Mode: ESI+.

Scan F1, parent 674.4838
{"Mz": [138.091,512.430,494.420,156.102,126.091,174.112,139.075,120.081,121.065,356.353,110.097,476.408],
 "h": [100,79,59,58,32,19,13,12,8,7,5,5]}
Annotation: Fragments with one fitting formula: 174.112 C8H16NO3+, 156.102 C8H14NO2+, 138.091 C8H12NO+, 126.091 C7H12NO+, 121.065 C8H9O+, 120.081 C8H10N+. Eluted at 405 s.

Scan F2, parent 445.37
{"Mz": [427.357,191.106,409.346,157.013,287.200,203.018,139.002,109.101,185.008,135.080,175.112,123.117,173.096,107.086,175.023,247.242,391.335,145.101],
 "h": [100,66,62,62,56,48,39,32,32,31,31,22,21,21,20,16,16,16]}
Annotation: Fragments with one fitting formula: 157.013 C6H5O5+, 145.101 C11H13+, 135.080 C9H11O+, 123.117 C9H15+, 109.101 C8H13+, 107.086 C8H11+. Eluted at 407 s.

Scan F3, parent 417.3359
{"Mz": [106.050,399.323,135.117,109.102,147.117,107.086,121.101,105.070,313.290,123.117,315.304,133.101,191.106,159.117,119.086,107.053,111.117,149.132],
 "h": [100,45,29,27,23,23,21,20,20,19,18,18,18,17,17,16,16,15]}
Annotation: Fragments with one fitting formula: 159.117 C12H15+, 149.132 C11H17+, 147.117 C11H15+, 135.117 C10H15+, 133.101 C10H13+, 123.117 C9H15+, 119.086 C9H11+, 111.117 C8H15+, 109.102 C8H13+, 107.086 C8H11+, 106.050 C3H8NO3+, 105.070 C8H9+. Eluted at 402 s.

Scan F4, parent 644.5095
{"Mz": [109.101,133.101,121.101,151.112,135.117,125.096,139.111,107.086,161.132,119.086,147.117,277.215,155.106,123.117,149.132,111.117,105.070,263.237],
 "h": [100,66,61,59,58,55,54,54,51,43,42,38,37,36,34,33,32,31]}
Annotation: Fragments with one fitting formula: 161.132 C12H17+, 151.112 C10H15O+, 149.132 C11H17+, 147.117 C11H15+, 139.111 C9H15O+, 135.117 C10H15+, 133.101 C10H13+, 125.096 C8H13O+, 123.117 C9H15+, 119.086 C9H11+, 111.117 C8H15+, 109.101 C8H13+, 107.086 C8H11+, 105.070 C8H9+. Eluted at 402 s.

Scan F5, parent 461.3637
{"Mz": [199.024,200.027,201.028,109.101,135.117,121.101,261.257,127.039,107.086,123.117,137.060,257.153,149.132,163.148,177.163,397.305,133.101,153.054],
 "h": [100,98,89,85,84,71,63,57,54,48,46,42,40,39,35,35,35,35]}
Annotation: Fragments with one fitting formula: 163.148 C12H19+, 153.054 C8H9O3+, 149.132 C11H17+, 135.117 C10H15+, 133.101 C10H13+, 127.039 C6H7O3+, 123.117 C9H15+, 109.101 C8H13+, 107.086 C8H11+. Eluted at 406 s.

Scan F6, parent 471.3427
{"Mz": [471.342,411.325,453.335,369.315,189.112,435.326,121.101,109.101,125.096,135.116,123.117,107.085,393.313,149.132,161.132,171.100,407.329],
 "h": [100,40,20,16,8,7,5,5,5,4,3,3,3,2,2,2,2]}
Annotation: Fragments with one fitting formula: 135.116 C10H15+, 125.096 C8H13O+, 123.117 C9H15+, 109.101 C8H13+, 107.085 C8H11+. Eluted at 404 s.

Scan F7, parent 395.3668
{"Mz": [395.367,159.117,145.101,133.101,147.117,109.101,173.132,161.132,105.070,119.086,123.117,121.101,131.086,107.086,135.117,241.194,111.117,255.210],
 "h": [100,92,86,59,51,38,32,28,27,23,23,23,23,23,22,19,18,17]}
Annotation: Fragments with one fitting formula: 173.132 C13H17+, 161.132 C12H17+, 159.117 C12H15+, 147.117 C11H15+, 145.101 C11H13+, 135.117 C10H15+, 133.101 C10H13+, 131.086 C10H11+, 123.117 C9H15+, 119.086 C9H11+, 111.117 C8H15+, 109.101 C8H13+, 107.086 C8H11+, 105.070 C8H9+. Eluted at 403 s.

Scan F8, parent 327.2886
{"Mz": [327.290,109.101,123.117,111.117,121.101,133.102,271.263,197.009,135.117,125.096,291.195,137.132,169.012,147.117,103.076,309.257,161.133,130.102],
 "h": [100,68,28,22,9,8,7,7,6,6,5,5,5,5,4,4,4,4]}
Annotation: Fragments with one fitting formula: 137.132 C10H17+, 125.096 C8H13O+, 123.117 C9H15+, 111.117 C8H15+, 109.101 C8H13+, 103.076 C5H11O2+. Eluted at 408 s.

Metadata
Listed for the study as a whole: Homo sapiens, Felis catus
MS platform: qExactive
This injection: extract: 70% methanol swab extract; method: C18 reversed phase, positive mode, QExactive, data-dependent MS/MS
Dataset: Fermentation Festival Samples GNPS
